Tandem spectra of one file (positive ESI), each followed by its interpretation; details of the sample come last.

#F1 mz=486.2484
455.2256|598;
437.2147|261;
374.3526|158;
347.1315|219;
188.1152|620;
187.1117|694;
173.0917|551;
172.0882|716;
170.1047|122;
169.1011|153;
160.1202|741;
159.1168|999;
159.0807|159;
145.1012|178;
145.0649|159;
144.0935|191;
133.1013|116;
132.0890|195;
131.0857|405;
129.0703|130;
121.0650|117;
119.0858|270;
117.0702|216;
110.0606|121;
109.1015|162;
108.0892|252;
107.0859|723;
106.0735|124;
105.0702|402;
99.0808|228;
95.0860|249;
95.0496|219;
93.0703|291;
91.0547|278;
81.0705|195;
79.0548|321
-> Tentative composition C27H36NO7+. Estimated probability 0.56. RT = 9.2 min.
Assigned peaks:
  187.1117 C13H15O+
  172.0882 C12H12O+•
  169.1011 C13H13+
  159.1168 C12H15+
  159.0807 C11H11O+
  145.1012 C11H13+
  145.0649 C10H9O+
  144.0935 C11H12+•
  133.1013 C10H13+
  131.0857 C10H11+
  129.0703 C10H9+
  121.0650 C8H9O+
  119.0858 C9H11+
  117.0702 C9H9+
  110.0606 C6H8NO+
  109.1015 C8H13+
  107.0859 C8H11+
  105.0702 C8H9+
  99.0808 C6H11O+
  95.0860 C7H11+
  95.0496 C6H7O+
  93.0703 C7H9+
  91.0547 C7H7+
  81.0705 C6H9+
  79.0548 C6H7+

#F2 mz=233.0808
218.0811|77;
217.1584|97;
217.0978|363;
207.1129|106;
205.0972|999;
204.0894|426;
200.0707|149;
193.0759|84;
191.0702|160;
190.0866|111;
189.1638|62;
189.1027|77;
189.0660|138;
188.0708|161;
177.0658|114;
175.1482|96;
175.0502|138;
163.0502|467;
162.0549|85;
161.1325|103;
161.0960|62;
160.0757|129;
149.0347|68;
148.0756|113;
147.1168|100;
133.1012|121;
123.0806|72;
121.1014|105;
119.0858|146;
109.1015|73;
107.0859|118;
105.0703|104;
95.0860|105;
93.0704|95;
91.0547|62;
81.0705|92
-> Reads as calcium adduct ion (CaC7H17N2O4+). Estimated probability 0.58. RT = 9.2 min

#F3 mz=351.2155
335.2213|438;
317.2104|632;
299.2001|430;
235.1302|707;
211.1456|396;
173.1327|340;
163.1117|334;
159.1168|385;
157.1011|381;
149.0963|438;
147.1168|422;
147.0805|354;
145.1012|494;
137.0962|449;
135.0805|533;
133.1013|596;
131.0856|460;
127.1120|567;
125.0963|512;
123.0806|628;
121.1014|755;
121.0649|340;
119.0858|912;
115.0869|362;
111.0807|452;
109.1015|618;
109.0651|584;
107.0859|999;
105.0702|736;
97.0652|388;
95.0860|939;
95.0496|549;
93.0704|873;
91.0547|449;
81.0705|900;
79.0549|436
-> Tentative composition C18H32NaO5+. Estimated probability 0.58. RT = 9.3 min.
Assigned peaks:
  235.1302 C12H20NaO3+ (C6H12O2 lost)
  173.1327 C13H17+ (C5H15NaO5 lost)
  163.1117 C11H15O+ (C7H17NaO4 lost)
  159.1168 C12H15+ (C6H17NaO5 lost)
  157.1011 C12H13+ (C6H19NaO5 lost)
  149.0963 C10H13O+
  147.1168 C11H15+
  147.0805 C10H11O+
  145.1012 C11H13+
  137.0962 C9H13O+
  135.0805 C9H11O+
  133.1013 C10H13+
  131.0856 C10H11+
  127.1120 C8H15O+
  125.0963 C8H13O+
  123.0806 C8H11O+
  121.1014 C9H13+
  121.0649 C8H9O+
  119.0858 C9H11+
  111.0807 C7H11O+
  109.1015 C8H13+
  109.0651 C7H9O+
  107.0859 C8H11+
  105.0702 C8H9+
  97.0652 C6H9O+
  95.0860 C7H11+
  95.0496 C6H7O+
  93.0704 C7H9+
  91.0547 C7H7+
  81.0705 C6H9+
  79.0549 C6H7+

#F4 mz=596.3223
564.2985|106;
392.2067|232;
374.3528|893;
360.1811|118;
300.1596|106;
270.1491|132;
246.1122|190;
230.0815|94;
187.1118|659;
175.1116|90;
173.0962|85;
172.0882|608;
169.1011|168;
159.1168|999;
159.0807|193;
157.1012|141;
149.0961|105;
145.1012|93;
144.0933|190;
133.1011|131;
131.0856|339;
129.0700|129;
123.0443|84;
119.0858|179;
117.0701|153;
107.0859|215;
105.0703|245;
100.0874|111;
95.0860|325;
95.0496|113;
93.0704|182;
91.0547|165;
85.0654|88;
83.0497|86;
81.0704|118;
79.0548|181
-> Mass differences fit CH4O to 564.2985. Small ions: 169.1011 C13H13+, 159.1168 C12H15+, 157.1012 C12H13+, 149.0961 C10H13O+, 145.1012 C11H13+, 133.1011 C10H13+, 131.0856 C10H11+, 129.0700 C10H9+, 123.0443 C7H7O2+, 119.0858 C9H11+, 117.0701 C9H9+, 107.0859 C8H11+, 105.0703 C8H9+, 100.0874 C4H10N3+, 95.0860 C7H11+, 95.0496 C6H7O+, 93.0704 C7H9+, 91.0547 C7H7+, 85.0654 C5H9O+, 83.0497 C5H7O+, 81.0704 C6H9+, 79.0548 C6H7+. RT = 9.3 min

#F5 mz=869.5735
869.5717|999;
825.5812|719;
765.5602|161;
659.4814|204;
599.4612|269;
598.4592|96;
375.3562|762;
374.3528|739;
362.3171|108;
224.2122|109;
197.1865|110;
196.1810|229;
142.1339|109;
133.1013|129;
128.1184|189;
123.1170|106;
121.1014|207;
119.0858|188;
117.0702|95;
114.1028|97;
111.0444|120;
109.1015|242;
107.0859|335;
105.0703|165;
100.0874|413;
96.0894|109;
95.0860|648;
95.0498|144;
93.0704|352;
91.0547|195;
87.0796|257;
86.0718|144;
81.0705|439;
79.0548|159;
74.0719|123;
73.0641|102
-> Small ions: 142.1339 C7H16N3+, 133.1013 C10H13+, 128.1184 C6H14N3+, 123.1170 C9H15+, 121.1014 C9H13+, 119.0858 C9H11+, 117.0702 C9H9+, 114.1028 C5H12N3+, 111.0444 C6H7O2+, 109.1015 C8H13+, 107.0859 C8H11+, 105.0703 C8H9+, 100.0874 C4H10N3+, 95.0860 C7H11+, 95.0498 C6H7O+, 93.0704 C7H9+, 91.0547 C7H7+, 86.0718 C3H8N3+, 81.0705 C6H9+, 79.0548 C6H7+, 74.0719 C2H8N3+. RT = 9.4 min

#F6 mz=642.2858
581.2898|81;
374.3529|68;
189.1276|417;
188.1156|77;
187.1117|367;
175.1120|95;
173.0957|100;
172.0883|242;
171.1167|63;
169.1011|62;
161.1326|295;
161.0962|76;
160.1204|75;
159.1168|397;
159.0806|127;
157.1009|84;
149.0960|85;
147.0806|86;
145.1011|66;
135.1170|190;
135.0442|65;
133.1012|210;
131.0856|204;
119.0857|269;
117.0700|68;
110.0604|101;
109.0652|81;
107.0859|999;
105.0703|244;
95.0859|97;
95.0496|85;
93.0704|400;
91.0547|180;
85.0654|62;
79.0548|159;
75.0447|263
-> Small ions: 171.1167 C13H15+, 169.1011 C13H13+, 161.1326 C12H17+, 159.1168 C12H15+, 149.0960 C10H13O+, 145.1011 C11H13+, 135.1170 C10H15+, 133.1012 C10H13+, 131.0856 C10H11+, 119.0857 C9H11+, 117.0700 C9H9+, 110.0604 C6H8NO+, 109.0652 C7H9O+, 107.0859 C8H11+, 105.0703 C8H9+, 95.0859 C7H11+, 95.0496 C6H7O+, 93.0704 C7H9+, 91.0547 C7H7+, 85.0654 C5H9O+, 79.0548 C6H7+, 75.0447 C3H7O2+. RT = 9.6 min

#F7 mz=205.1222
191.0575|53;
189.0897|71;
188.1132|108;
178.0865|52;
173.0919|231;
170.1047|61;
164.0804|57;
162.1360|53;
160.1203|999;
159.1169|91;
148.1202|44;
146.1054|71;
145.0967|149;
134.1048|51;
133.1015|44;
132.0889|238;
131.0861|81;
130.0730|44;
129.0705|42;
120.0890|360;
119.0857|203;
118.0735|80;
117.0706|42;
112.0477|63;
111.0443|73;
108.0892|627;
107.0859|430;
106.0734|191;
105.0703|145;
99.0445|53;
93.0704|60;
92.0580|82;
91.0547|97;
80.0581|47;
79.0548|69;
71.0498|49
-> Ion formula C13H17O2+; adduct and structure open. Much of the strong signal is not assigned to this ion. RT = 9.6 min

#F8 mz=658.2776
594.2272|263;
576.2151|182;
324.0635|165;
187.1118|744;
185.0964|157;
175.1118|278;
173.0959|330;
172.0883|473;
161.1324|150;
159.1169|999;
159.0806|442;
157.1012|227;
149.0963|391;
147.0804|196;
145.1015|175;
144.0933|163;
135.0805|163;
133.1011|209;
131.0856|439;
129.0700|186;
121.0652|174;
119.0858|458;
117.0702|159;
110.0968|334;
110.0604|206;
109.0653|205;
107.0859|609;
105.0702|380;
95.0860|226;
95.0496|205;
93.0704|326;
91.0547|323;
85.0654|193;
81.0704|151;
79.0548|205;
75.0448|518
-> Small ions: 161.1324 C12H17+, 159.1169 C12H15+, 157.1012 C12H13+, 149.0963 C10H13O+, 147.0804 C10H11O+, 145.1015 C11H13+, 135.0805 C9H11O+, 133.1011 C10H13+, 131.0856 C10H11+, 129.0700 C10H9+, 121.0652 C8H9O+, 119.0858 C9H11+, 117.0702 C9H9+, 110.0968 C7H12N+, 110.0604 C6H8NO+, 109.0653 C7H9O+, 107.0859 C8H11+, 105.0702 C8H9+, 95.0860 C7H11+, 95.0496 C6H7O+, 93.0704 C7H9+, 91.0547 C7H7+, 85.0654 C5H9O+, 81.0704 C6H9+, 79.0548 C6H7+, 75.0448 C3H7O2+. RT = 9.7 min

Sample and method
Study organism: Streptomyces
Acquired on: Q Exactive
Medium: MYM
Extract: methanol
Genotype: wild type
Data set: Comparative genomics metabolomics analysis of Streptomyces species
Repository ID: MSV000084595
